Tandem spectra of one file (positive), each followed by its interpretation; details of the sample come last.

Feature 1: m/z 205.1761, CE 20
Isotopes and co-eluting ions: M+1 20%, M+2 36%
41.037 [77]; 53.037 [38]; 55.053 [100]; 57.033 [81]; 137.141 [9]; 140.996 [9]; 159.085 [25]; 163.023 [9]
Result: Tentatively the lipid MG O-8:0 (C11H24O3, [M+H]+). A better scan would help confirm this. Retention time: 10.1 min.
Assigned peaks: 57.033 = C3H5O+; 55.053 = C4H7+; 53.037 = C4H5+; 41.037 = C3H5+

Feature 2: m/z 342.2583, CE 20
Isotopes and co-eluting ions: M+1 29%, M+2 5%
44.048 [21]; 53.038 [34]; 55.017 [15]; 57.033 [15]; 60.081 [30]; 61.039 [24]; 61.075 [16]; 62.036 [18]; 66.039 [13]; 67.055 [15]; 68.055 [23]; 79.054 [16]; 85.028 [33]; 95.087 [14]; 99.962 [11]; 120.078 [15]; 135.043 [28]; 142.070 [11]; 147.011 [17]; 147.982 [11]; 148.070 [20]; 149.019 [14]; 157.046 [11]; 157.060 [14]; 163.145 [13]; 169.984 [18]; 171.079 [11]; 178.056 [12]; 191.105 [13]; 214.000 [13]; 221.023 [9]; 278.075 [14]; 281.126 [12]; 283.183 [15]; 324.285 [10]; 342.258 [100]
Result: Best ion formula, uncertain: C19H36NO4+. A better scan would help confirm this. Retention time: 10.1 min.

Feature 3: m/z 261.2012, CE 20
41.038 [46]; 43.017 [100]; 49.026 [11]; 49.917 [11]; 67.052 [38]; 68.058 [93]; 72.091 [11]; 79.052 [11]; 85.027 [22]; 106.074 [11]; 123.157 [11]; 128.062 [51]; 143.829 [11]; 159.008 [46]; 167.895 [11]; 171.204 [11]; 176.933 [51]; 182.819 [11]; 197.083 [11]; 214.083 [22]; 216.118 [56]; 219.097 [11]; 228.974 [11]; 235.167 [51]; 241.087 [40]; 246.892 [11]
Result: Low-mass fragments fit 43.017 C2H3O+, 41.038 C3H5+. No confident formula. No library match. The spectrum may be mixed. Retention time: 10.1 min.

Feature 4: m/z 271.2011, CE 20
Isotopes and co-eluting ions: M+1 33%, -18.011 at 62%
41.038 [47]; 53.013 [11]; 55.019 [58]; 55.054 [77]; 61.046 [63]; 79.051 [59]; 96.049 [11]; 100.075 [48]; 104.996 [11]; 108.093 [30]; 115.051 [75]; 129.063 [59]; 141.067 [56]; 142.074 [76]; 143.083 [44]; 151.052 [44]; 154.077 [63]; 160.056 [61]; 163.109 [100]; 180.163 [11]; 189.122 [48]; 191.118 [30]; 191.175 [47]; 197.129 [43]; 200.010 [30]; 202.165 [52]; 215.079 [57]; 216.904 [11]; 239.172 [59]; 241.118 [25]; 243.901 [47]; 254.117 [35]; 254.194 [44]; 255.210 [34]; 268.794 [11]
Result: Low-mass fragments fit 55.054 C4H7+, 55.019 C3H3O+, 53.013 C2HN2+, 41.038 C3H5+. Candidate ion formulas, none certain: C14H27N2O3+ (score 0.30, explains 71%). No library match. Retention time: 10.1 min.

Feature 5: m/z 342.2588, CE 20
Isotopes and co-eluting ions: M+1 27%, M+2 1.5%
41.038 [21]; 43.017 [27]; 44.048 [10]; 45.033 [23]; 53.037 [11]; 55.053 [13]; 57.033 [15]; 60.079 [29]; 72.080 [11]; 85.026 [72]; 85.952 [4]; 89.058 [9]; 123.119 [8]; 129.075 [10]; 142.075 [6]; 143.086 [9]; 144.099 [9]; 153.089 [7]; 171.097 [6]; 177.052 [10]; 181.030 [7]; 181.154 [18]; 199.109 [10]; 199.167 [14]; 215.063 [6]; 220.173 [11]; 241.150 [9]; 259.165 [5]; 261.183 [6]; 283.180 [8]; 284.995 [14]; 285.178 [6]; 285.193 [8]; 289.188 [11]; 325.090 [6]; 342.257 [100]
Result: Low-mass fragments fit 89.058 C4H9O2+, 72.080 C4H10N+, 60.079 C3H10N+, 57.033 C3H5O+, 55.053 C4H7+, 45.033 C2H5O+, 44.048 C2H6N+, 43.017 C2H3O+, 41.038 C3H5+. Candidate ion formulas, none certain: C19H36NO4+ (score 0.28, explains 74%). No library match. Retention time: 10.1 min.

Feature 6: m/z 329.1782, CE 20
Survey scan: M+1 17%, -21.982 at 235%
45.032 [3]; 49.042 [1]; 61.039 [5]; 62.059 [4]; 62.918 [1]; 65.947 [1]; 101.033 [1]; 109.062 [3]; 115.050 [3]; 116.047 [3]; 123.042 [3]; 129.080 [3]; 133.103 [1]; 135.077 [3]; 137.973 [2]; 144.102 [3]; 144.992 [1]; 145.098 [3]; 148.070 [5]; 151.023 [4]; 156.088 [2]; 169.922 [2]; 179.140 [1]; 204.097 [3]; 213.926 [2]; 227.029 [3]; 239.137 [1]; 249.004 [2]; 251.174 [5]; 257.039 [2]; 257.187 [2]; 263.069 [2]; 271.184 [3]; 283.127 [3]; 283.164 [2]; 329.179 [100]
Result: Low-mass fragments fit 101.033 C3H5N2O2+, 62.059 C2H8NO+, 45.032 C2H5O+. No confident formula. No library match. Retention time: 10.1 min.

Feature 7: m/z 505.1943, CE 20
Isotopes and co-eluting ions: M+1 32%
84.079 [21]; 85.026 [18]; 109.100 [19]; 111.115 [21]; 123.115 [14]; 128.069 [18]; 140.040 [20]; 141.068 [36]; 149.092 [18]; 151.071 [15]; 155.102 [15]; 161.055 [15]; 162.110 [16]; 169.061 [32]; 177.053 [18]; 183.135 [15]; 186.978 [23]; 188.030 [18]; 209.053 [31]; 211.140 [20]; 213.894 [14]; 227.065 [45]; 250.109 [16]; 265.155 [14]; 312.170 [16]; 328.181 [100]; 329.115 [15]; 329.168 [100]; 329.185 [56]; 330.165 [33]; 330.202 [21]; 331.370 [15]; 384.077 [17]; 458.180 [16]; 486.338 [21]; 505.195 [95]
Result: Precursor loses C6H8O6 to 329.168. Low-mass fragments fit 111.115 C8H15+, 84.079 C5H10N+. Commonly read as 84.079 (lysine or pipecolate immonium), though other structures fit. No confident formula. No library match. Retention time: 10.1 min.

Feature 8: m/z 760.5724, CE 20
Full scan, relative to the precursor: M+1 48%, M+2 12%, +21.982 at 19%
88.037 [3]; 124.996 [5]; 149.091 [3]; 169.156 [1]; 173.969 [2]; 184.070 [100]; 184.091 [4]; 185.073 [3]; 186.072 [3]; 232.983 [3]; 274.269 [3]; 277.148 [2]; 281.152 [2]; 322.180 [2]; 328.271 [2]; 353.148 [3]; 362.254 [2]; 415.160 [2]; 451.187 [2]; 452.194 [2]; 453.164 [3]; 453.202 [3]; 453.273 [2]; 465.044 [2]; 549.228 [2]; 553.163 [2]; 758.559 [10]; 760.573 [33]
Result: Tentatively the lipid PC 34:2 (C42H80NO8P, [M+H]+). The selected precursor is its M+2 isotope peak. Retention time: 10.1 min.

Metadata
Sample origin: Homo sapiens
Instrument: Bruker TIMS tof MS
Material: urine
Extract: untreated raw urine
Sample metadata: sample source: Urine; factor: Metabolite peak Area; chromatography: Reversed phase; Bruker Intensity Solo 1.8 C18-2 (2.1 × 100 mm 1.8 μm 90 Å)
Dataset: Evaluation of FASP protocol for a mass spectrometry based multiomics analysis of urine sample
